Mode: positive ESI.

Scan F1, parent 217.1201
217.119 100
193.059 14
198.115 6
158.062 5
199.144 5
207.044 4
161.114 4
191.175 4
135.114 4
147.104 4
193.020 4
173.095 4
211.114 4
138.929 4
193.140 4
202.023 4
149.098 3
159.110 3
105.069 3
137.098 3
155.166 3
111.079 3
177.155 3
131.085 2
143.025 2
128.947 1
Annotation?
The ion is C12H18NaO2+. Another ion of the same compound would help confirm this. Elutes at 4.3 min.

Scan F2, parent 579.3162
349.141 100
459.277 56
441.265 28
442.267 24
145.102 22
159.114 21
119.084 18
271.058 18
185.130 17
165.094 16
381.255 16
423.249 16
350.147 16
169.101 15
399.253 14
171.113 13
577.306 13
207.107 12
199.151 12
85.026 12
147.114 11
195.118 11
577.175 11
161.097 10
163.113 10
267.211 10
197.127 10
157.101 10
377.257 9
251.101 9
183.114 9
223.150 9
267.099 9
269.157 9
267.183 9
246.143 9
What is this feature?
Best ion formula, uncertain: C31H47O10+. This scan alone may not settle the call. Some main peaks are unassigned, so the spectrum may be mixed. Elutes at 4.3 min.

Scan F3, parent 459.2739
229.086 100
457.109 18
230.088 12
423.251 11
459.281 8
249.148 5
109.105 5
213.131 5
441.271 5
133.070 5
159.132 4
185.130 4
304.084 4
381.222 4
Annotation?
The ion is C27H39O6+. This scan alone may not settle the call. (p = 0.91). Elutes at 4.3 min.

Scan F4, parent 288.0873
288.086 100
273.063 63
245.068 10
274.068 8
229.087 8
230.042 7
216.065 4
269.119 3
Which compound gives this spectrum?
C15H14NO5+; most likely C15H13NO5 as [M+H]+. No structure assigned. This scan alone may not settle the call. (p = 0.74). Elutes at 4.3 min.

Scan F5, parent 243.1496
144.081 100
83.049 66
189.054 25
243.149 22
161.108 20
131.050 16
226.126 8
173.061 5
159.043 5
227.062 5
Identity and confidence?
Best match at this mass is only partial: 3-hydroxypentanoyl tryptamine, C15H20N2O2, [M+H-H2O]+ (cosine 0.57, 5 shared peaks). Tentative formulas, best first: C15H19N2O+ (47% of fragment height). The first would be C15H18N2O as [M+H]+. Low-mass fragments fit 161.108 C10H13N2+, 144.081 C10H10N+, 83.049 C5H7O+. Elutes at 4.3 min.

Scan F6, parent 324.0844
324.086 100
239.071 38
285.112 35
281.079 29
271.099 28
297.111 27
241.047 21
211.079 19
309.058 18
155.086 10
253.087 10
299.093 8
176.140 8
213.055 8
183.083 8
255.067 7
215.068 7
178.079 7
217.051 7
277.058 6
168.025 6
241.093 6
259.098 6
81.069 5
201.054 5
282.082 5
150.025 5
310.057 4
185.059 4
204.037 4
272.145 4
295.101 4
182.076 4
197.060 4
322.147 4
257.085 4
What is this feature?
Best ion formula, uncertain: C16H15NNaO5+. This scan alone may not settle the call. Elutes at 4.4 min.

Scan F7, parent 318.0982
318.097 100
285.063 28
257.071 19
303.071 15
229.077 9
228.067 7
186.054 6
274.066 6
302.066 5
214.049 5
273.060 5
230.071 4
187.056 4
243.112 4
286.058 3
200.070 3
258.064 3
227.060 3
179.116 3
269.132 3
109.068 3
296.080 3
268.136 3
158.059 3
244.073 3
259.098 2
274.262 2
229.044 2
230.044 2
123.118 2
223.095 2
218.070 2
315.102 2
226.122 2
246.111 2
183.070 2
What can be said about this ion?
Best ion formula, uncertain: C16H16NO6+. This scan alone may not settle the call. Elutes at 4.4 min.

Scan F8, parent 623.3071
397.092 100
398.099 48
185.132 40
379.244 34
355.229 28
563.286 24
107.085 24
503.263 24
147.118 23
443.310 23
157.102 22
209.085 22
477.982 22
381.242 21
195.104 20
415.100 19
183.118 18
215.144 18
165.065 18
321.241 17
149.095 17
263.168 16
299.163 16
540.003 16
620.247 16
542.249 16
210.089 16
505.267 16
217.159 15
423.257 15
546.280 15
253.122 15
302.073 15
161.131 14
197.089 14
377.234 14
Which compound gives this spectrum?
Mass differences fit C2H4O2 to 563.286. Low-mass fragments fit 157.102 C12H13+, 147.118 C11H15+. Elutes at 4.4 min.

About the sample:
Organism or sample type: Citrus sinensis
Acquired on: maXis 4G
Preparation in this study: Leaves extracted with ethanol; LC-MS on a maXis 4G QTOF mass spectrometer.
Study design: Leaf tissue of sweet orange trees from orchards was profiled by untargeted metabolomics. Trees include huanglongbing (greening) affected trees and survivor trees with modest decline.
Material: leaf
Extract: ethanol
Method: maXis 4G LC-MS
Study: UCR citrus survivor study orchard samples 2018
